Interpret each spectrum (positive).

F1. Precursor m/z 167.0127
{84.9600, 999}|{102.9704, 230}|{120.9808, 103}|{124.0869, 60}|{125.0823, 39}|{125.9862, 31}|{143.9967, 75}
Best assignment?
Reads as inorganic or metal-containing ion. Estimated probability 0.80. Elutes at 1752 s.

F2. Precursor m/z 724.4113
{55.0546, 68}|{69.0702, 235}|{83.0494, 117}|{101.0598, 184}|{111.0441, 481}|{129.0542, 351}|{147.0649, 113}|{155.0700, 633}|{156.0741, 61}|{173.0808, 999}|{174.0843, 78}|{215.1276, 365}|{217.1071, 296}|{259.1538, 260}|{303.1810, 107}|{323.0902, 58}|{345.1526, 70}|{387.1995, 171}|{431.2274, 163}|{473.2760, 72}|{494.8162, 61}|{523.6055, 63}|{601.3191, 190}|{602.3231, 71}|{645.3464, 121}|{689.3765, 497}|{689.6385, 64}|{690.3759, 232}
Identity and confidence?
Tentative composition C34H62NO15+. Estimated probability 0.81. Elutes at 1753 s.
Annotated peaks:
- 689.3765 = C34H57O14+ (H2O + NH3 lost)
- 645.3464 = C32H53O13+ (C2H9NO2 lost)
- 473.2760 = C24H41O9+
- 431.2274 = C21H35O9+
- 387.1995 = C19H31O8+
- 345.1526 = C16H25O8+
- 323.0902 = C19H15O5+
- 303.1810 = C15H27O6+
- 259.1538 = C13H23O5+
- 217.1071 = C10H17O5+
- 215.1276 = C11H19O4+
- 173.0808 = C8H13O4+
- 155.0700 = C8H11O3+
- 147.0649 = C6H11O4+
- 129.0542 = C6H9O3+
- 111.0441 = C6H7O2+
- 101.0598 = C5H9O2+
- 83.0494 = C5H7O+
- 69.0702 = C5H9+
- 55.0546 = C4H7+
Ranked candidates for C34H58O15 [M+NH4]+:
- O=C(O)CCCCC(=O)OCCOCCOCCOCCOCCOCCOCCOCCOCCOCCOCCOc1ccccc1 0.13
- other 0.87

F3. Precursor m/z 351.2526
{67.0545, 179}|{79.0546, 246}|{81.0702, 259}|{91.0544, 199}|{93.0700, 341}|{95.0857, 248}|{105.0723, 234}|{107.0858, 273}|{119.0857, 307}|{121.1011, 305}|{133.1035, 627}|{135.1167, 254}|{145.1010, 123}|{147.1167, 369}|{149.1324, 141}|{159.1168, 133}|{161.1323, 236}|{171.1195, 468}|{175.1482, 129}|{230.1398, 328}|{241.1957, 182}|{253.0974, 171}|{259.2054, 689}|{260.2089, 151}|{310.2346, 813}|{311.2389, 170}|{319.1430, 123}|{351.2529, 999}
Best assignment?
The ion is C21H35O4+. Estimated probability 1.00. Elutes at 1762 s.
Annotated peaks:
- 351.2529 = precursor
- 259.2054 = C18H27O+ (C3H8O3 lost)
- 241.1957 = C18H25+
- 175.1482 = C13H19+
- 161.1323 = C12H17+
- 159.1168 = C12H15+
- 149.1324 = C11H17+
- 147.1167 = C11H15+
- 145.1010 = C11H13+
- 135.1167 = C10H15+
- 121.1011 = C9H13+
- 119.0857 = C9H11+
- 107.0858 = C8H11+
- 95.0857 = C7H11+
- 93.0700 = C7H9+
- 91.0544 = C7H7+
- 81.0702 = C6H9+
- 79.0546 = C6H7+
- 67.0545 = C5H7+

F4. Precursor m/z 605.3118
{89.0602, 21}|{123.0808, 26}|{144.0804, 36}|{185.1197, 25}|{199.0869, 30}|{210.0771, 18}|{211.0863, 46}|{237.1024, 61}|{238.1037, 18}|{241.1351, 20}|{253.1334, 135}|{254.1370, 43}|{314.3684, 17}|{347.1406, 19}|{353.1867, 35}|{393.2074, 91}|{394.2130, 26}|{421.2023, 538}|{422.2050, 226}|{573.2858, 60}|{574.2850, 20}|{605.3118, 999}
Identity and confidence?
Neutral losses: CH4O to 573.2858. Low-mass fragments fit 144.0804 C10H10N+. Formula: undetermined. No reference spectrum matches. Elutes at 1762 s.

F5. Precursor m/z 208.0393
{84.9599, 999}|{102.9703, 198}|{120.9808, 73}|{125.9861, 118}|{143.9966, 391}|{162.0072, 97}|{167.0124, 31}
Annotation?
Probably not a sample metabolite as such: calcium adduct ion, CaC7H10N3O2+. Estimated probability 0.80. Elutes at 1762 s.

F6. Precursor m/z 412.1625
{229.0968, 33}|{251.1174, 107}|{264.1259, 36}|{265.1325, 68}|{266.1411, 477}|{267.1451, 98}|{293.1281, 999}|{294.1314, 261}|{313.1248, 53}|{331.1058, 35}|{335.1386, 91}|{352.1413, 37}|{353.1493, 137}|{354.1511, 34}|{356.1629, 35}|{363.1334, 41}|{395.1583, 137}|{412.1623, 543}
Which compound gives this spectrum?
Formula: undetermined. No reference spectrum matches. Elutes at 1765 s.

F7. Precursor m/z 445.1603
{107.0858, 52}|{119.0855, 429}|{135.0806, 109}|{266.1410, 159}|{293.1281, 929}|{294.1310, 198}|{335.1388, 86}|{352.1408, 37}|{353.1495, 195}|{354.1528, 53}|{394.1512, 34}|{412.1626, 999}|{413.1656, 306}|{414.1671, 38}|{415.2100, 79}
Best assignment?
Low-mass fragments fit 119.0855 C9H11+, 107.0858 C8H11+. Tentative formulas, best first: C22H25N2O8+ (86% of fragment height). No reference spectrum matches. Elutes at 1767 s.

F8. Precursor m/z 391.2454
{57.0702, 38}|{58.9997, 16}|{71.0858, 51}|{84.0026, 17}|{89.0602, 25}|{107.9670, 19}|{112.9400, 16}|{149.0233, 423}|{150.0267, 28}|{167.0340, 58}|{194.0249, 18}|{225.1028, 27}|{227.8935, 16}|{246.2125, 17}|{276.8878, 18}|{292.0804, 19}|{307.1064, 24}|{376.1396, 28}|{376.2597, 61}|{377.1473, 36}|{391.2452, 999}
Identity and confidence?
Tentative composition C21H36NaO5+. This spectrum alone may not be enough to confirm it. Estimated probability 0.61. Elutes at 1772 s.
Annotated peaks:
- 391.2452 = precursor
- 167.0340 = C8H7O4+
- 149.0233 = C8H5O3+
- 71.0858 = C5H11+
- 57.0702 = C4H9+
Ranked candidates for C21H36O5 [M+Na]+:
- 1,2r-diacetoxy-4r-hydroxy-n-heptadeca-16-yne, C#CCCCCCCCCCCCC(O)CC(COC(C)=O)OC(C)=O 0.05
- [(2R,4R)-2-acetyloxy-1-hydroxyheptadec-16-yn-4-yl] acetate, C#CCCCCCCCCCCCC(CC(CO)OC(C)=O)OC(C)=O 0.05
- other 0.90

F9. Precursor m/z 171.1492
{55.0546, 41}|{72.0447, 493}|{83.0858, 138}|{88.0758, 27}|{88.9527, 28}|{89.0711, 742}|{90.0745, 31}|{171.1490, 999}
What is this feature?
C9H19N2O+; most likely C9H18N2O as [M+H]+. No structure assigned. Estimated probability 0.90. Elutes at 1773 s.
Annotated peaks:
- 171.1490 = precursor
- 89.0711 = C3H9N2O+ (C6H10 lost)
- 83.0858 = C6H11+ (C3H8N2O lost)
- 72.0447 = C3H6NO+ (C6H13N lost)
- 55.0546 = C4H7+
Ranked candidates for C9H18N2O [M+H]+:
- 3-Cyclohexyl-1,1-dimethylurea, CN(C)C(=O)NC1CCCCC1 0.14
- other 0.86

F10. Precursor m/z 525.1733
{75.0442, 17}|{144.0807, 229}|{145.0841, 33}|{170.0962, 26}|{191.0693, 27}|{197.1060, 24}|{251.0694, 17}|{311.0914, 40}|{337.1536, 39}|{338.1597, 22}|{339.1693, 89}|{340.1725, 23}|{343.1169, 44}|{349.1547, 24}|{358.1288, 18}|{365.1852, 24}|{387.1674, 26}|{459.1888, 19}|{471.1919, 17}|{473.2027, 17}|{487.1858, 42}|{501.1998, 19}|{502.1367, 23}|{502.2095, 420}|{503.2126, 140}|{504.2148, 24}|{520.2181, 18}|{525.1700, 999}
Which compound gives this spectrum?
The ion is C26H30NaO10+. Another ion of the same compound would help confirm this. Elutes at 1777 s.

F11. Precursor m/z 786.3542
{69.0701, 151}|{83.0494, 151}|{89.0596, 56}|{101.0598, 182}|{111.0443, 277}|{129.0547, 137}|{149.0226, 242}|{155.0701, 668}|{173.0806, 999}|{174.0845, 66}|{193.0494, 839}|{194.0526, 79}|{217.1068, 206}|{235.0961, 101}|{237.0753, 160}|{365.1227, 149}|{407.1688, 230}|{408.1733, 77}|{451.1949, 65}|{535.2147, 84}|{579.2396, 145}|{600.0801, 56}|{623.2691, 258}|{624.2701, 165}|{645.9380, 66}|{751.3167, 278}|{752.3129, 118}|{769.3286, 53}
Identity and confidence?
Tentative composition C37H56NO17+. Estimated probability 0.57. Elutes at 1781 s.
Annotated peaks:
- 769.3286 = C37H53O17+ (NH3 lost)
- 752.3129 = C36H50NO16+ (CH6O lost)
- 751.3167 = C37H51O16+ (H2O + NH3 lost)
- 623.2691 = C31H43O13+
- 535.2147 = C27H35O11+
- 451.1949 = C23H31O9+
- 407.1688 = C21H27O8+
- 365.1227 = C18H21O8+
- 237.0753 = C12H13O5+
- 235.0961 = C13H15O4+
- 217.1068 = C10H17O5+
- 193.0494 = C10H9O4+
- 173.0806 = C8H13O4+
- 155.0701 = C8H11O3+
- 149.0226 = C8H5O3+
- 129.0547 = C6H9O3+
- 111.0443 = C6H7O2+
- 101.0598 = C5H9O2+
- 89.0596 = C4H9O2+
- 83.0494 = C5H7O+
- 69.0701 = C5H9+
Ranked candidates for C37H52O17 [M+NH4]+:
- C=CC(=O)OCCCCC(=O)OC1COC(OC(=O)CCCCOC(=O)C=C)C(OC(=O)CCCCOC(O)C=C)C1OC(=O)CCCCOC(=O)C=C 0.13
- C=CC(=O)OCCCCC(=O)OC1COC(OC(=O)CCCCOC(=O)C=C)C(OC(=O)CCCCOC(=O)C=C)C1OC(=O)CCCCOC(O)C=C 0.10
- C=CC(=O)OCCCCC(=O)OC1COC(OC(=O)CCCCOC(=O)C=C)C(OC(=O)CCCCOC(=O)C=C)C1OC(O)CCCCOC(=O)C=C 0.04
- C=CC(=O)OCCCCC(=O)OC1COC(OC(=O)CCCCOC(=O)C=C)C(OC(O)CCCCOC(=O)C=C)C1OC(=O)CCCCOC(=O)C=C 0.04
- other 0.69

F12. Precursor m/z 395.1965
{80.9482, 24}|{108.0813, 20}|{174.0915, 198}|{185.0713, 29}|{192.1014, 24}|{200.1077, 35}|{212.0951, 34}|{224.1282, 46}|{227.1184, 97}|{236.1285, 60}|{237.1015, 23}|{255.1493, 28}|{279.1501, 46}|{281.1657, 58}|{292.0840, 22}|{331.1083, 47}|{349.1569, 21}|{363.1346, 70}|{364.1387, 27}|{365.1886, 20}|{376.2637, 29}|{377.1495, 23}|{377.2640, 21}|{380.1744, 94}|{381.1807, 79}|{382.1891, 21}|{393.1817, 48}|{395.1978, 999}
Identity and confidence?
C23H27N2O4+; most likely C23H26N2O4 as [M+H]+. No structure assigned. Estimated probability 0.83. Elutes at 1783 s.
Annotated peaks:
- 395.1978 = precursor
- 382.1891 = C22H26N2O4+•
- 381.1807 = C22H25N2O4+ (CH2 lost)
- 380.1744 = C22H24N2O4+•
- 349.1569 = C21H21N2O3+ (C2H6O lost)
- 292.0840 = C17H12N2O3+•
- 281.1657 = C18H21N2O+
- 279.1501 = C18H19N2O+
- 255.1493 = C16H19N2O+
- 237.1015 = C15H13N2O+
- 236.1285 = C13H18NO3+
- 227.1184 = C14H15N2O+
- 224.1282 = C12H18NO3+
- 212.0951 = C13H12N2O+•
- 200.1077 = C13H14NO+
- 192.1014 = C11H14NO2+
- 185.0713 = C11H9N2O+
- 174.0915 = C11H12NO+
- 108.0813 = C7H10N+

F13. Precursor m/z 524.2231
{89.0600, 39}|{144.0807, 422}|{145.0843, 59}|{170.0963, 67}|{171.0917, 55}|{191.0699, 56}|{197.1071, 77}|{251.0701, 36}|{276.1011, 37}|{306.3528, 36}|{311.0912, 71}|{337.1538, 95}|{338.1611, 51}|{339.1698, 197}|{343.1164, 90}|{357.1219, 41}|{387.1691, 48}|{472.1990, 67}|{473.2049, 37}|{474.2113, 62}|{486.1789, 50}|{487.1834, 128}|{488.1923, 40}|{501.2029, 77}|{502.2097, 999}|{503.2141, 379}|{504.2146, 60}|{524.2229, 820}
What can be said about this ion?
Low-mass fragments fit 171.0917 C11H11N2+, 170.0963 C12H12N+, 144.0807 C10H10N+. Formula: undetermined. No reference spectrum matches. Elutes at 1785 s.

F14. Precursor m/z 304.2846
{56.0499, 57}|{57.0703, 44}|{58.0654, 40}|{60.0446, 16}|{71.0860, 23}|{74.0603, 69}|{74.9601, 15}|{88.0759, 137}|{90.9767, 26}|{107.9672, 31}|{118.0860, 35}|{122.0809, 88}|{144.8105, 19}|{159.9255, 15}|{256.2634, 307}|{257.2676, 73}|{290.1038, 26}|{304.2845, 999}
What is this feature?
[M+H]+ of C17H37NO3; a weak lead is N,N-bis(2-hydroxyethyl)tridecan-1-amine oxide, CCCCCCCCCCCCC[N+]([O-])(CCO)CCO or something close to it. Class: Organonitrogen compounds. Estimated probability 0.54. Elutes at 1788 s.
Annotated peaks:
- 304.2845 = precursor
- 256.2634 = C16H34NO+ (CH4O2 lost)
- 122.0809 = C4H12NO3+
- 118.0860 = C5H12NO2+
- 88.0759 = C4H10NO+
- 74.0603 = C3H8NO+
- 71.0860 = C5H11+
- 60.0446 = C2H6NO+
- 58.0654 = C3H8N+
- 57.0703 = C4H9+
- 56.0499 = C3H6N+
Ranked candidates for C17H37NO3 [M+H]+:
- N,N-bis(2-hydroxyethyl)tridecan-1-amine oxide, CCCCCCCCCCCCC[N+]([O-])(CCO)CCO 0.54
- other 0.46

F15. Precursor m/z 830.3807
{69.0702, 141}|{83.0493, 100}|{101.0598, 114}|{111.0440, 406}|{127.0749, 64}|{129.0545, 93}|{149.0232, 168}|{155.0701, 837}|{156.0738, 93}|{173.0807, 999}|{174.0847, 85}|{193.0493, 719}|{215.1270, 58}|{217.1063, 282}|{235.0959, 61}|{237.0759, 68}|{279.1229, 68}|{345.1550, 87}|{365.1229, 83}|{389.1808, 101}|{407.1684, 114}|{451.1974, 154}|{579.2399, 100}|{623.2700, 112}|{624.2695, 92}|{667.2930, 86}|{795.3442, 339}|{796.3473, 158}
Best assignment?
Tentative composition C39H60NO18+. Estimated probability 0.56. Elutes at 1790 s.
Annotated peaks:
- 795.3442 = C39H55O17+ (H2O + NH3 lost)
- 667.2930 = C33H47O14+
- 624.2695 = C23H46NO18+
- 623.2700 = C31H43O13+
- 451.1974 = C23H31O9+
- 407.1684 = C21H27O8+
- 389.1808 = C18H29O9+
- 365.1229 = C18H21O8+
- 345.1550 = C16H25O8+
- 279.1229 = C15H19O5+
- 237.0759 = C12H13O5+
- 235.0959 = C13H15O4+
- 217.1063 = C10H17O5+
- 215.1270 = C11H19O4+
- 193.0493 = C10H9O4+
- 173.0807 = C8H13O4+
- 155.0701 = C8H11O3+
- 149.0232 = C8H5O3+
- 129.0545 = C6H9O3+
- 127.0749 = C7H11O2+
- 111.0440 = C6H7O2+
- 101.0598 = C5H9O2+
- 83.0493 = C5H7O+
- 69.0702 = C5H9+

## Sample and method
Species: Mitragyna speciosa
Instrument: Q Exactive Plus
Sample metadata: material: leaf; method: positive mode, Q Exactive Plus; strain: red vein
Study: Mitragyna speciosa alkaloid fraction from MeOH crude extract
